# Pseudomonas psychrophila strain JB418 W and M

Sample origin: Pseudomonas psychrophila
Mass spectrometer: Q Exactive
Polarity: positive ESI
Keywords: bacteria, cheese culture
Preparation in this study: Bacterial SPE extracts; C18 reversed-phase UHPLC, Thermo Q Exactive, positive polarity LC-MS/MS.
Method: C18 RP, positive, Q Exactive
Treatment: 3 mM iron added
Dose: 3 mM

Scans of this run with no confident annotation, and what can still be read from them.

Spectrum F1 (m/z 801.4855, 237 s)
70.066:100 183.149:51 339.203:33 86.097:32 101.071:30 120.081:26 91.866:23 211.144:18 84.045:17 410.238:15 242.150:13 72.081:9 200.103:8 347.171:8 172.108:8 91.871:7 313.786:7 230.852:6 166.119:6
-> Low-mass fragments fit 172.108 C7H14N3O2+, 120.081 C8H10N+, 101.071 C4H9N2O+, 86.097 C5H12N+, 84.045 C4H6NO+, 72.081 C4H10N+, 70.066 C4H8N+. Commonly read as 120.081 (phenylalanine immonium), 86.097 (leucine or isoleucine immonium), 84.045 (glutamate or glutamine fragment), though other structures fit. No formula scored well. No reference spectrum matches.

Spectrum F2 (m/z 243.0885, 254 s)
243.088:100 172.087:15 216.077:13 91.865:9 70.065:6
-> [M+H]+ of C12H10N4O2, probably lumichrome, Cc1cc2nc3[nH]c(=O)[nH]c(=O)c3nc2cc1C.
Fragment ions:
- 243.088 precursor
- 216.077 C11H10N3O2+ (loss of HCN)
- 172.087 C10H10N3+ (loss of C2HNO2)
Structure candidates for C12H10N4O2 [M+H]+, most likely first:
- lumichrome, Cc1cc2nc3[nH]c(=O)[nH]c(=O)c3nc2cc1C (0.72)
- none of these (0.28)

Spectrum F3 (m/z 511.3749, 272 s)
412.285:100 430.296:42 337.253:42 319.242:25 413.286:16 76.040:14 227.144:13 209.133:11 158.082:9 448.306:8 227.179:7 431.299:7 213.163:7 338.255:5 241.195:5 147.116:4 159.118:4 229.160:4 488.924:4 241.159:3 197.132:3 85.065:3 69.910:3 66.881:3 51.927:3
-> Ion C28H51N2O6+, likely [M+NH4]+ of C28H47NO6; structure open. Class: Steroids and steroid derivatives.
Fragment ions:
- 448.306 C26H42NO5+ (loss of C2H9NO)
- 430.296 C26H40NO4+ (loss of C2H11NO2)
- 412.285 C26H38NO3+ (loss of C2H13NO3)
- 241.195 C18H25+
- 227.179 C17H23+
- 227.144 C16H19O+
- 213.163 C16H21+
- 209.133 C16H17+
- 159.118 C12H15+
- 158.082 C7H12NO3+
- 147.116 C11H15+
- 76.040 C2H6NO2+
Structure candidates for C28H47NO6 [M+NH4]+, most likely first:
- CCOC(=O)CNC(=O)CCC(C)C1CCC2C3C(O)CC4CC(O)CCC4(C)C3CC(O)C12C (0.30)
- none of these (0.70)

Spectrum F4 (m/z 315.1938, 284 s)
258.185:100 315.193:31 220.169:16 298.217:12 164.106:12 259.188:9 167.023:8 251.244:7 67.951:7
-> Ion formula C18H28NaO3+; adduct and structure open. Another ion of the same compound would help confirm this. Some main peaks are unassigned, so the spectrum may be mixed.

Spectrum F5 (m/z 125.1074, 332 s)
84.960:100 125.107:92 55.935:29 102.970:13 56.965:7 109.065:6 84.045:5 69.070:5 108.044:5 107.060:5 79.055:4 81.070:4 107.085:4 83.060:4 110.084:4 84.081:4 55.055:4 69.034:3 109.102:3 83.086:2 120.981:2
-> Ion formula probably C7H13N2+. This spectrum alone may not be enough to confirm it.

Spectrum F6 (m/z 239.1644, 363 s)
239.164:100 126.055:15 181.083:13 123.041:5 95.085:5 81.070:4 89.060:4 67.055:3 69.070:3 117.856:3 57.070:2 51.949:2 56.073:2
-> Ion formula probably C14H23O3+.

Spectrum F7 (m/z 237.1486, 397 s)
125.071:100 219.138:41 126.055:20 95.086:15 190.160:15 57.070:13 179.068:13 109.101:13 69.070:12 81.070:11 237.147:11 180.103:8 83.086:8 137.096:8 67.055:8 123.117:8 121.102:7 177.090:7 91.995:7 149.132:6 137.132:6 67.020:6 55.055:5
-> Ion formula C14H21O3+; adduct and structure open.

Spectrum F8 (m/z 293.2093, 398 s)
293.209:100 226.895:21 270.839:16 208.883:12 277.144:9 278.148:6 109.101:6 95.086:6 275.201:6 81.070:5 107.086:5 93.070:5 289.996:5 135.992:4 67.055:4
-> Low-mass fragments fit 109.101 C8H13+, 95.086 C7H11+, 93.070 C7H9+, 81.070 C6H9+, 67.055 C5H7+. No formula scored well. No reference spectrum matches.

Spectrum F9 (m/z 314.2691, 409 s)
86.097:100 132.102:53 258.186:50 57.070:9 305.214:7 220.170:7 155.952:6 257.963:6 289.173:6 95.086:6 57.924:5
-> Tentatively 2-(dodecanoylamino)-4-methylpentanoic acid, CCCCCCCCCCCC(=O)NC(CC(C)C)C(=O)O or a related isomer (C18H35NO3, [M+H]+).
Fragment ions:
- 132.102 C6H14NO2+ (loss of C12H22O)
- 95.086 C7H11+
- 86.097 C5H12N+
- 57.070 C4H9+
Structure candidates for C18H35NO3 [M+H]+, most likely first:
- 2-(dodecanoylamino)-4-methylpentanoic acid, CCCCCCCCCCCC(=O)NC(CC(C)C)C(=O)O (0.21)
- none of these (0.79)

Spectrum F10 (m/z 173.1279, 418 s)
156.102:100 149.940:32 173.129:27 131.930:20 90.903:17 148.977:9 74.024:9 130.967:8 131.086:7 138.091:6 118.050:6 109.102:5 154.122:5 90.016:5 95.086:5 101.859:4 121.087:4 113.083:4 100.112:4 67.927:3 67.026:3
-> Losses from the precursor: NH3 to 156.102. Low-mass fragments fit 156.102 C8H14NO2+, 74.024 C2H4NO2+. No formula scored well. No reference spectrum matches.

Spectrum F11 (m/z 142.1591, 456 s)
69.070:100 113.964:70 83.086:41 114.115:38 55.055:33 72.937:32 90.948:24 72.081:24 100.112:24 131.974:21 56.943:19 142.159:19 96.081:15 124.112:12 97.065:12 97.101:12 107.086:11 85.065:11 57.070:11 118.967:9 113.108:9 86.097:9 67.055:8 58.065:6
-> Ion formula C9H20N+; adduct and structure open.

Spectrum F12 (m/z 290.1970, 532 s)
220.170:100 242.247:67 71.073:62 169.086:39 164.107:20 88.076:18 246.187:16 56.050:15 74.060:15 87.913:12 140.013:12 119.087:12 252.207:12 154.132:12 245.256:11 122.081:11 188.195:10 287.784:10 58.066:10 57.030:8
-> Low-mass fragments fit 122.081 C4H12NO3+, 88.076 C4H10NO+, 74.060 C3H8NO+, 56.050 C3H6N+. No formula scored well. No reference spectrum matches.

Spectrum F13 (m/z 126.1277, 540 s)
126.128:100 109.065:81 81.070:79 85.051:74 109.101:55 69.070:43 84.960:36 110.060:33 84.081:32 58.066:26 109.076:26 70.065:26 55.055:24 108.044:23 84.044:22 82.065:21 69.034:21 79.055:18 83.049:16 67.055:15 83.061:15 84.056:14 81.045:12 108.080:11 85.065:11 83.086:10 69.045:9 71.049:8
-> Ion formula C8H16N+; adduct and structure open.

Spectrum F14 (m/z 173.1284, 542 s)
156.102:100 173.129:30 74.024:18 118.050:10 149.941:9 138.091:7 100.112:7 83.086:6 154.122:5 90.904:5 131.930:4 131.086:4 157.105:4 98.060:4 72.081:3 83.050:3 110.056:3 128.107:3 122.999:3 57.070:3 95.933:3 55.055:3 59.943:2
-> Losses from the precursor: NH3 to 156.102. Tentative formulas, best first: C8H17N2O2+, score 0.92. If right, neutral C8H16N2O2, [M+H]+. Assuming C8H17N2O2+: main product ions: 156.102 C8H14NO2+, 138.091 C8H12NO+, 100.112 C6H14N+, 83.086 C6H11+, 74.024 C2H4NO2+. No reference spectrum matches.

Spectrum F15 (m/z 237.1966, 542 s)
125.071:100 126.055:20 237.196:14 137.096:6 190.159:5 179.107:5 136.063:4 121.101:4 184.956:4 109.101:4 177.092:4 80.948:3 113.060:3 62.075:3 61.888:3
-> Ion C14H25N2O+, likely [M+H]+ of C14H24N2O; structure open.
Fragment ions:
- 237.196 precursor
- 190.159 C13H20N+ (loss of CH5NO)
- 137.096 C9H13O+ (loss of C5H12N2)
- 125.071 C6H9N2O+ (loss of C8H16)
- 121.101 C9H13+ (loss of C5H12N2O)

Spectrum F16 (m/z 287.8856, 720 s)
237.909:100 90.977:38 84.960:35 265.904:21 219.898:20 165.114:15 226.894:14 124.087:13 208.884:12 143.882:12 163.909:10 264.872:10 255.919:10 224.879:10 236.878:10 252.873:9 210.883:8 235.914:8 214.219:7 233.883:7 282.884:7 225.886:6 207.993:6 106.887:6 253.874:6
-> Reads as inorganic or metal-containing ion.

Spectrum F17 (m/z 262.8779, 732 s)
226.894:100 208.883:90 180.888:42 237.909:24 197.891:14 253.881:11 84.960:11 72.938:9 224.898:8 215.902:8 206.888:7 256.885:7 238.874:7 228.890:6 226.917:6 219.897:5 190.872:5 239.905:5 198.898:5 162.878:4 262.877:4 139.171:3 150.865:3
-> Reads as inorganic or metal-containing ion.
